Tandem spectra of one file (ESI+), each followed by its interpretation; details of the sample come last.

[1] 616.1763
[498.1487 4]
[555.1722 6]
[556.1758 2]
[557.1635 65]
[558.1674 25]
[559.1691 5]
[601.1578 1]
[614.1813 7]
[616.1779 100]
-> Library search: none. Formula candidates: C28H30N3O13+ 0.13. Observed at 359 s.

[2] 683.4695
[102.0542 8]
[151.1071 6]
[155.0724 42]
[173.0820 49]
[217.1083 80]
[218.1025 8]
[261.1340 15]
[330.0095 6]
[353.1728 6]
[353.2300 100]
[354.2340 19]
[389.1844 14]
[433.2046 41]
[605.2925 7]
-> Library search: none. Formula: undetermined. Low-mass fragments fit 151.1071 C5H15N2O3+, 102.0542 C4H8NO2+. Observed at 294 s.

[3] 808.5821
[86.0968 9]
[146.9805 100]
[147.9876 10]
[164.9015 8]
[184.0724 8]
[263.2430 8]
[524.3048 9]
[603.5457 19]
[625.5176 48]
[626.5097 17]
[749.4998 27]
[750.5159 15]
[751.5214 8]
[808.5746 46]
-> The ion is C44H84NNaO8P+. Class: Glycerophospholipids. (p = 0.95). Observed at 689 s.
Annotated peaks: 86.0968 = C5H12N+ | 146.9805 = C2H5NaO4P+ | 750.5159 = C41H76NaO8P+• | 751.5214 = C41H77NaO8P+ loss of C3H7N | 808.5746 = C44H84NNaO8P+ precursor

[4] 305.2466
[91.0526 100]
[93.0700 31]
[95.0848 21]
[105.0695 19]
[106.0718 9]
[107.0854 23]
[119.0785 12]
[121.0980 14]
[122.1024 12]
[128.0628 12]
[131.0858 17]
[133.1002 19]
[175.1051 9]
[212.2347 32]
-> The ion is C20H33O2+. Some main peaks are unassigned, so the spectrum may be mixed. Observed at 429 s.

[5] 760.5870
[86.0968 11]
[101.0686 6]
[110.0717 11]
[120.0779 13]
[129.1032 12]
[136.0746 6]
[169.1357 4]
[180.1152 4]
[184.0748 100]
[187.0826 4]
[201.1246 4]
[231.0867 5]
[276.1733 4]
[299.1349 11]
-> Ion formula probably C42H83NO8P+. Class: Glycerophospholipids. (p = 0.79). Observed at 349 s.
Annotated peaks: 86.0968 = C5H12N+ | 136.0746 = C8H10NO+

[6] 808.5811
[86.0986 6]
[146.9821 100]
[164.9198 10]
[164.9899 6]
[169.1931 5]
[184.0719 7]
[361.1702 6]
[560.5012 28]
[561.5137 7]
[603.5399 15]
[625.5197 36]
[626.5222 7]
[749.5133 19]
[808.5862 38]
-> The ion is C44H84NNaO8P+. Class: Glycerophospholipids. (p = 0.95). Observed at 722 s.
Annotated peaks: 146.9821 = C2H5NaO4P+ | 625.5197 = C41H69O4+ loss of C3H15NNaO4P | 808.5862 = C44H84NNaO8P+ precursor

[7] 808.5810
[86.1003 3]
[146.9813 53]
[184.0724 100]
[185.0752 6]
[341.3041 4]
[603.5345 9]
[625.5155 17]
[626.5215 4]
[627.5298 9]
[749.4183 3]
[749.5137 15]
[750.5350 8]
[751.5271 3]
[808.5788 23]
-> Probably PC 38:5, C46H82NO8P, as [M+H]+. Another ion of the same compound would help confirm this. (p = 0.72). Observed at 562 s.
Annotated peaks: 603.5345 = C39H71O4+ | 627.5298 = C41H71O4+ loss of C5H12NO4P | 808.5788 = C46H83NO8P+ precursor

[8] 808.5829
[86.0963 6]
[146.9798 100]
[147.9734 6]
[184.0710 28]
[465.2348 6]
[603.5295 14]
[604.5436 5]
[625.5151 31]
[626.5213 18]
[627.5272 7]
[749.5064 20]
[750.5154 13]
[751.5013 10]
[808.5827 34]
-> The ion is C44H84NNaO8P+. Observed at 657 s.

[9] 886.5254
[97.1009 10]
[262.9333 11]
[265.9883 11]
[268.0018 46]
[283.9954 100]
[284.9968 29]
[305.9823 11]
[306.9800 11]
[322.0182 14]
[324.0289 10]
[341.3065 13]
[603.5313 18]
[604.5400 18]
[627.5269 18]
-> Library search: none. Formula: undetermined. Low-mass fragments fit 97.1009 C7H13+. Observed at 577 s.

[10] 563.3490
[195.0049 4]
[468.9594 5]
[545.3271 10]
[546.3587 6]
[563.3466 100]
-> Ion formula probably C29H52N2NaO5S+. Another ion of the same compound would help confirm this. Observed at 478 s.

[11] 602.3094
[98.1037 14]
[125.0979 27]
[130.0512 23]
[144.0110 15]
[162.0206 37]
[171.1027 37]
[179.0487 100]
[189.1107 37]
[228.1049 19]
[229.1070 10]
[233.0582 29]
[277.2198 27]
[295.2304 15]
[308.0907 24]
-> Ion formula probably C28H48N3O9S+. Class: Carboxylic acids and derivatives. (p = 0.53). Observed at 298 s.
Annotated peaks: 130.0512 = C8H6N2+• | 144.0110 = C5H6NO2S+ | 171.1027 = C12H13N+• | 189.1107 = C9H17O4+ | 228.1049 = C11H18NO2S+ | 229.1070 = C11H17O5+ | 277.2198 = C15H33O2S+

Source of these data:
Organism: Mus musculus
Acquired on: maXis
Study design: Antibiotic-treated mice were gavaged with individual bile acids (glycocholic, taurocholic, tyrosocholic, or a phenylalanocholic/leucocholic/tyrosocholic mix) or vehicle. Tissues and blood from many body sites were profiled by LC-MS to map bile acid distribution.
Treatment: gavage of Glycocholic acid
Material: esophagus
Method: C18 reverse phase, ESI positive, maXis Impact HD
Extract: methanol-water (7:3)
Background: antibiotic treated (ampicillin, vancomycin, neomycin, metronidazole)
Health: healthy
Data set: Antibiotic Mice All Tissue
Repository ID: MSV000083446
